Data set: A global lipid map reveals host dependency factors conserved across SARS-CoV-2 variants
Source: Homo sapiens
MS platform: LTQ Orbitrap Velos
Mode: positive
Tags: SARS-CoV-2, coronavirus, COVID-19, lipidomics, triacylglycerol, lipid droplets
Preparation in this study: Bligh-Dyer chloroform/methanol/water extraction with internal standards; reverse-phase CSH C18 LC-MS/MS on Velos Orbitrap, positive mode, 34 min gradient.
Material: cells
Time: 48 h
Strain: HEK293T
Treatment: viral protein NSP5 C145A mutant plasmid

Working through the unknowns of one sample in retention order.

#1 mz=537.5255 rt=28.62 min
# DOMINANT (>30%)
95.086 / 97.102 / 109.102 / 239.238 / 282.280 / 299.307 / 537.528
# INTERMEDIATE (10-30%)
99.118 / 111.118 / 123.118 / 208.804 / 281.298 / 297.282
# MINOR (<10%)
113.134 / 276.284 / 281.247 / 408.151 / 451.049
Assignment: Low-mass fragments fit 111.118 C8H15+, 109.102 C8H13+, 99.118 C7H15+, 97.102 C7H13+, 95.086 C7H11+.

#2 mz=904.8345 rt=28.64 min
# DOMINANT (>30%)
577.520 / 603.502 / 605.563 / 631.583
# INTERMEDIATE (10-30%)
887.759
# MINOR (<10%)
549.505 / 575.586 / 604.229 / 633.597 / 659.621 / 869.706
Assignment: The ion is C57H110NO6+.

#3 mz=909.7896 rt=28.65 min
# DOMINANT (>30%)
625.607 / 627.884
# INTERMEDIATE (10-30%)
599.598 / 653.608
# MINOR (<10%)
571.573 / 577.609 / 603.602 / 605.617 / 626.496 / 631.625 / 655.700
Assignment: The ion is C57H106NaO6+. A better scan would help confirm this.

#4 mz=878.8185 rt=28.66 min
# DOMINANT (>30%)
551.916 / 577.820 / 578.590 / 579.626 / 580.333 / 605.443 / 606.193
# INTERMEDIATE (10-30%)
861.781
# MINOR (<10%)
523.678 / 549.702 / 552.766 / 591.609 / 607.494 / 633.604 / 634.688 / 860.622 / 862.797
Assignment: Tentative composition C55H108NO6+. Some main peaks are unassigned, so the spectrum may be mixed.

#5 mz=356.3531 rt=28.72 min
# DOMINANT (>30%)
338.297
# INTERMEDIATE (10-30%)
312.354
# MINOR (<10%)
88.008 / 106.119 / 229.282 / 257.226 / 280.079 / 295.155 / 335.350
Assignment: The ion is C22H46NO2+. Some main peaks are unassigned, so the spectrum may be mixed.

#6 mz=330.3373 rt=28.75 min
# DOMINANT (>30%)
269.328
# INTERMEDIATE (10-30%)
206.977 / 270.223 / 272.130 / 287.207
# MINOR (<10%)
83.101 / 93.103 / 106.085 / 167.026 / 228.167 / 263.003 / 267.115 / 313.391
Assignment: Tentative composition C20H44NO2+.

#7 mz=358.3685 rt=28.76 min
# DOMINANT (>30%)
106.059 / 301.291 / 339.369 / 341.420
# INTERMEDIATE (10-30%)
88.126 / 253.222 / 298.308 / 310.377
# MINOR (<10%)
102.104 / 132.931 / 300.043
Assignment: Tentative composition C22H48NO2+.

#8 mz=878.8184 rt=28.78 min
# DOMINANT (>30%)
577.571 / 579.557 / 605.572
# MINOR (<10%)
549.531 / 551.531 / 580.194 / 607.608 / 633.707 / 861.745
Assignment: Tentative composition C55H108NO6+. A better scan would help confirm this.

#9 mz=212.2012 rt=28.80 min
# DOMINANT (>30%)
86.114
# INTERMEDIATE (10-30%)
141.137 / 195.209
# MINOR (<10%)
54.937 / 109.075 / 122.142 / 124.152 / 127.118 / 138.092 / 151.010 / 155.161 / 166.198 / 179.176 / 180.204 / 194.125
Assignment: Tentative composition C13H26NO+. Some main peaks are unassigned, so the spectrum may be mixed.

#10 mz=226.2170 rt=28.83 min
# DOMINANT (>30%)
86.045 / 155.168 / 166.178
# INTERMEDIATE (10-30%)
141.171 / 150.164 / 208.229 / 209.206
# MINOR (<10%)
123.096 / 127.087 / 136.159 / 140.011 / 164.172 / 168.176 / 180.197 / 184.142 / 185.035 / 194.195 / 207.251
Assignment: Tentative composition C14H28NO+. A better scan would help confirm this. Some main peaks are unassigned, so the spectrum may be mixed.

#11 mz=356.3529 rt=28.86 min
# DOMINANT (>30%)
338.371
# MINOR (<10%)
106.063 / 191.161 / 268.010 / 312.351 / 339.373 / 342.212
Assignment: The ion is C22H46NO2+. Some main peaks are unassigned, so the spectrum may be mixed.

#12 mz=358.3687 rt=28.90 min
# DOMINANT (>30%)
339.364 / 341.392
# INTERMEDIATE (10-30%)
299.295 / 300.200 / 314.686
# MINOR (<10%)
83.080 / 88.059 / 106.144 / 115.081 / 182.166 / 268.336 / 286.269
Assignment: The ion is C22H48NO2+.

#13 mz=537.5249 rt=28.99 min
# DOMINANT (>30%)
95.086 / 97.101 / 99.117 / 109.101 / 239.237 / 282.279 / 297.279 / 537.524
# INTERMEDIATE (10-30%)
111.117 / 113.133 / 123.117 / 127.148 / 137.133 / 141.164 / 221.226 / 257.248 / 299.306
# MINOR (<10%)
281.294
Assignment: Candidate ion formulas, none certain: C35H69O3+ 0.76. If right, neutral C35H68O3, [M+H]+. If C35H69O3+: fragment formulas: 297.279 C19H37O2+, 257.248 C16H33O2+, 239.237 C16H31O+, 221.226 C16H29+, 141.164 C10H21+, 137.133 C10H17+, 127.148 C9H19+, 123.117 C9H15+, 113.133 C8H17+, 111.117 C8H15+, 109.101 C8H13+, 99.117 C7H15+, 97.101 C7H13+, 95.086 C7H11+.

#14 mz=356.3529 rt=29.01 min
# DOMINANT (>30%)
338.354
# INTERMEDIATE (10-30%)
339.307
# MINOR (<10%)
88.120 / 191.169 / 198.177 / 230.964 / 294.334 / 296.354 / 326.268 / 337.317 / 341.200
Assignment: Tentative composition C22H46NO2+. Some main peaks are unassigned, so the spectrum may be mixed.

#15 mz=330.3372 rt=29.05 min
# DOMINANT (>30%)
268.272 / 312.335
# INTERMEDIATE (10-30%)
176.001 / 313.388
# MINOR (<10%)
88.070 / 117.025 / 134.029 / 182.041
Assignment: Tentative composition C20H44NO2+. Some main peaks are unassigned, so the spectrum may be mixed.

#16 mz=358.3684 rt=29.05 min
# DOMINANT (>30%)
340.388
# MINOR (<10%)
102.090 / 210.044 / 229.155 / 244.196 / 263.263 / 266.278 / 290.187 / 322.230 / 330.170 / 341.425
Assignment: Tentative composition C22H48NO2+.

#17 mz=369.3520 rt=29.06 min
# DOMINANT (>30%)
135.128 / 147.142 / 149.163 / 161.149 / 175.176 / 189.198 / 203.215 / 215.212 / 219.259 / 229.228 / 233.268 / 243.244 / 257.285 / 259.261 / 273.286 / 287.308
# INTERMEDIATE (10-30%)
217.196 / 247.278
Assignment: The ion is C27H45+. A better scan would help confirm this. Some main peaks are unassigned, so the spectrum may be mixed.

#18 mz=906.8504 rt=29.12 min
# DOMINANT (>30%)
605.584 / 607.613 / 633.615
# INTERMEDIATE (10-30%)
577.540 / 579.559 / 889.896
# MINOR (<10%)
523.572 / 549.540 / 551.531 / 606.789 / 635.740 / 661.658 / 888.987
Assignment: The ion is C57H112NO6+. A better scan would help confirm this.

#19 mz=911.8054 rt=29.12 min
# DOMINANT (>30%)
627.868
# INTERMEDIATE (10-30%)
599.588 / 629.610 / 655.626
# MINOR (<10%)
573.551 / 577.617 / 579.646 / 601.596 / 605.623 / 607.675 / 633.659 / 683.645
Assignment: The ion is C57H108NaO6+. A better scan would help confirm this. Some main peaks are unassigned, so the spectrum may be mixed.

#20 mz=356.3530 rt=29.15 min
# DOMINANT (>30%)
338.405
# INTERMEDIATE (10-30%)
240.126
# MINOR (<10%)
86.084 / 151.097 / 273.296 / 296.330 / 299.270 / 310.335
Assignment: The ion is C22H46NO2+. Some main peaks are unassigned, so the spectrum may be mixed.

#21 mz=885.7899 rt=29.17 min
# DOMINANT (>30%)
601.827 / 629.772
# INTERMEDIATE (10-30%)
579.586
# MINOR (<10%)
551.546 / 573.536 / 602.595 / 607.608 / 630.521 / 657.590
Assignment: The ion is C55H106NaO6+. A better scan would help confirm this.

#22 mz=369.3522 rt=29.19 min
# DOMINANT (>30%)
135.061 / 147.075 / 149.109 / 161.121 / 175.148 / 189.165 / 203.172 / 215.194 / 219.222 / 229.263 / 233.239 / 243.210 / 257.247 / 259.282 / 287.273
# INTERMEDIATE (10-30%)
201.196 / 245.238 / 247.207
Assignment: Tentative composition C27H45+. Some main peaks are unassigned, so the spectrum may be mixed.

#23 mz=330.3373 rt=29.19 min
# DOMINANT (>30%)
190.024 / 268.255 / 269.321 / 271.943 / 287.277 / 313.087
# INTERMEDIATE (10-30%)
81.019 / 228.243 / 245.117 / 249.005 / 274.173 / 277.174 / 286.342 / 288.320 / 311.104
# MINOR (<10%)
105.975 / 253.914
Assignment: The ion is C20H44NO2+. Some main peaks are unassigned, so the spectrum may be mixed.

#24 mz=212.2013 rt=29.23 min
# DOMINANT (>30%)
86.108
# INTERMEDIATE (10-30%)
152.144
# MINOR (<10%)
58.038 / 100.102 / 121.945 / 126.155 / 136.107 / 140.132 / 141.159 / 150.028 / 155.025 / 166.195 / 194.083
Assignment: Likely formula C13H25NO ([M+H]+, ion C13H26NO+).

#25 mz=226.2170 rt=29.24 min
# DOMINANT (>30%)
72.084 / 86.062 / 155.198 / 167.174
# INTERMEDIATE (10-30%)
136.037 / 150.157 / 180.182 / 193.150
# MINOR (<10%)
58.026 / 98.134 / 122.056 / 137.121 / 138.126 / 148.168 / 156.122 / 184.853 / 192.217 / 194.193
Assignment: Tentative composition C14H28NO+. A better scan would help confirm this. Some main peaks are unassigned, so the spectrum may be mixed.
